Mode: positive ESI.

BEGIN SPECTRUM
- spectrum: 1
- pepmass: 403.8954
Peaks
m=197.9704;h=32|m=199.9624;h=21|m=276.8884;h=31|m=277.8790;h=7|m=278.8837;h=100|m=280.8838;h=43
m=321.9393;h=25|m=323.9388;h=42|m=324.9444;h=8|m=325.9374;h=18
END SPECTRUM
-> Likely inorganic or metal-containing ion. Confidence 0.80. RT 1.3 min.

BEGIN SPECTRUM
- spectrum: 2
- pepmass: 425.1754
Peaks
m=136.0648;h=7|m=147.1176;h=7 = C11H15+|m=175.0787;h=7|m=191.1481;h=9|m=199.0220;h=19|m=217.0357;h=39 = C8H9O7+
m=231.1402;h=19|m=249.1480;h=100 = C15H21O3+|m=250.1526;h=31|m=425.1799;h=13 = C19H30NaO9+ precursor
END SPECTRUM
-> Tentative composition C19H30NaO9+. Another ion of the same compound would help confirm this. Confidence 0.90. RT 2.4 min.

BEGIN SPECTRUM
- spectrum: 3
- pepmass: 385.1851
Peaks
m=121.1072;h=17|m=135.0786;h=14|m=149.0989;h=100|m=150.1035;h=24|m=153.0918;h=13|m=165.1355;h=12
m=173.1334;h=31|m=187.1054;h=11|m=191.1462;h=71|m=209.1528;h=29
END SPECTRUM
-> Ion C19H29O8+, likely [M+H]+ of C19H28O8; structure open. Much of the strong signal is not assigned to this ion. RT 2.4 min.

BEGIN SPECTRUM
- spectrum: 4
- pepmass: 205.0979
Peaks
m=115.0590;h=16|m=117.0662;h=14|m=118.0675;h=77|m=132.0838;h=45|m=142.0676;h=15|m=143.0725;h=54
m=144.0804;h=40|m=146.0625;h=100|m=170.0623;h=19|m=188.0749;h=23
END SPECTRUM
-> Ion formula C11H13N2O2+; adduct and structure open. Much of the strong signal is not assigned to this ion. RT 2.4 min.

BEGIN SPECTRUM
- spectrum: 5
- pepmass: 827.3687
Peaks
m=188.0712;h=30 = C11H10NO2+|m=217.0339;h=13|m=247.1288;h=100 = C10H19N2O5+|m=248.1390;h=15 = C11H23NO3P+|m=249.1472;h=37 = C15H21O3+|m=423.1571;h=77
m=424.1675;h=23|m=425.1816;h=63|m=622.0338;h=41|m=623.0396;h=11
END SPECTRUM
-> A weak lead: LPC 8:1;O2, C16H32NO9P, [2M+H]+. Another ion of the same compound would help confirm this. Confidence 0.50. RT 2.5 min.

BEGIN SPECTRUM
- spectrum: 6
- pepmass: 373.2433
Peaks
m=130.0513;h=82|m=131.0561;h=8|m=147.0805;h=100 = C10H11O+|m=161.1003;h=9|m=175.1073;h=9 = C7H15N2O3+|m=199.1850;h=39
m=242.1601;h=8|m=243.1398;h=12|m=260.1242;h=9 = C10H18N3O5+|m=260.1632;h=38 = C16H22NO2+
END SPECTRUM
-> Ion C17H33N4O5+, likely [M+H]+ of C17H32N4O5; structure open. Confidence 0.78. RT 3.2 min.
Ranked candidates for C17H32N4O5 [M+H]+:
Leu-Leu-Gln, CC(C)CC(N)C(=O)NC(CC(C)C)C(=O)NC(CCC(N)=O)C(=O)O, p=20%
Ile-Ile-Gln, CCC(C)C(N)C(=O)NC(C(=O)NC(CCC(N)=O)C(=O)O)C(C)CC, p=16%
Ile-Leu-Gln, CCC(C)C(N)C(=O)NC(CC(C)C)C(=O)NC(CCC(N)=O)C(=O)O, p=11%
other, p=53%

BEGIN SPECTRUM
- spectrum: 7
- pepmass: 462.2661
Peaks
m=126.0248;h=100|m=159.1151;h=43|m=199.1473;h=59 = C15H19+|m=208.0650;h=59 = C7H14NO4S+|m=209.1320;h=61 = C16H17+|m=213.1632;h=49 = C16H21+
m=227.1435;h=76 = C16H19O+|m=319.2399;h=39 = C24H31+|m=337.2488;h=91|m=462.2647;h=63 = C26H40NO4S+ precursor
END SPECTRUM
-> Tentative composition C26H40NO4S+. Confidence 0.64. RT 3.8 min.

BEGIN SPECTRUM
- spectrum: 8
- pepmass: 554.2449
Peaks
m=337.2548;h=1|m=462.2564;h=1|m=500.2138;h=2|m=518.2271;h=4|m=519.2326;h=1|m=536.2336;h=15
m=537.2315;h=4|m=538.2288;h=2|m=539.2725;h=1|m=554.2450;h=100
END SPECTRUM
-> Losses from the precursor: H2O to 536.2336, 2 H2O to 518.2271, 3 H2O to 500.2138. RT 3.8 min.

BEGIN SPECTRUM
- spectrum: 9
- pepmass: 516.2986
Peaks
m=126.0232;h=46|m=199.1492;h=30 = C15H19+|m=201.1655;h=42 = C12H25S+|m=208.0644;h=51 = C7H14NO4S+|m=227.1421;h=44 = C16H19O+|m=319.2440;h=32
m=337.2531;h=60|m=339.2663;h=33 = C24H35O+|m=462.2668;h=83 = C26H40NO4S+ (loss of 3 H2O)|m=464.2836;h=100
END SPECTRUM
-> Ion formula C26H46NO7S+; adduct and structure open. Class: Steroids and steroid derivatives. Confidence 0.98. RT 4.2 min.

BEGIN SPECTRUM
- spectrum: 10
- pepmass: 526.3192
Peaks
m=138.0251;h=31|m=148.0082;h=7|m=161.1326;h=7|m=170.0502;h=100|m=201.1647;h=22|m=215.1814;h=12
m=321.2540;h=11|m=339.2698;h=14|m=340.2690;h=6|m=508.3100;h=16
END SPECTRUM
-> Ion formula C28H48NO6S+; adduct and structure open. Much of the strong signal is not assigned to this ion. RT 4.4 min.

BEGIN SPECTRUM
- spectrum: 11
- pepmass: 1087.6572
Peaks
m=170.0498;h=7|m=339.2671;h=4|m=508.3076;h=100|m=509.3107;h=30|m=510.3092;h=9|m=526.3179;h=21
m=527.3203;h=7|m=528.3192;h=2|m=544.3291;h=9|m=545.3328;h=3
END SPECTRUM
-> Tentative composition C56H99N2O14S2+. Another ion of the same compound would help confirm this. Confidence 0.51. RT 4.5 min.

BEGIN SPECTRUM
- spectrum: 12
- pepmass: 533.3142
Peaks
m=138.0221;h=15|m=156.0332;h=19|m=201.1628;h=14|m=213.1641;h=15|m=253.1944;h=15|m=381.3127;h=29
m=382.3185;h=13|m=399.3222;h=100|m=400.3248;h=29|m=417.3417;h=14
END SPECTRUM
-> Ion formula C27H49O8S+; adduct and structure open. Much of the strong signal is not assigned to this ion. RT 4.7 min.

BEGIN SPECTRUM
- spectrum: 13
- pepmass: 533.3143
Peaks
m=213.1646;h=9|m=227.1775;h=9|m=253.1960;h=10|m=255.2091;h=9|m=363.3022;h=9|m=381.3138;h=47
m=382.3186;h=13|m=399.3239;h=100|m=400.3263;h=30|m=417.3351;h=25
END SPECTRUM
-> Ion formula C27H49O8S+; adduct and structure open. Much of the strong signal is not assigned to this ion. RT 4.8 min.

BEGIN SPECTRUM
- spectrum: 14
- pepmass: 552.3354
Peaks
m=161.1336;h=30 = C12H17+|m=213.1646;h=38 = C16H21+|m=227.1795;h=36 = C17H23+|m=253.1958;h=100 = C19H25+|m=254.1983;h=27|m=255.2086;h=64 = C19H27+
m=281.2285;h=30 = C18H33S+|m=335.2769;h=65|m=391.2992;h=24|m=516.3150;h=49 = C30H46NO4S+ (loss of 2 H2O)
END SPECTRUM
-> Ion formula C30H50NO6S+; adduct and structure open. Class: Steroids and steroid derivatives. A better scan would help confirm this. Confidence 0.92. RT 5.0 min.

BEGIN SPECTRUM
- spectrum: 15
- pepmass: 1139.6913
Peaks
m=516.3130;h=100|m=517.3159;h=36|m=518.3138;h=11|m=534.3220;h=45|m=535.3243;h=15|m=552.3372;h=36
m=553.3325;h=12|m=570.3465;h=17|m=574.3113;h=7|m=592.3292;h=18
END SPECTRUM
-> Tentative composition C60H103N2O14S2+. Another ion of the same compound would help confirm this. Confidence 0.50. RT 5.0 min.

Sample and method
Source given for the study: animalia
Instrument: maXis
Preparation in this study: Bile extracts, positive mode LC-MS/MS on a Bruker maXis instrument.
Method: positive mode LC-MS/MS, maXis
Material: bile
Dataset: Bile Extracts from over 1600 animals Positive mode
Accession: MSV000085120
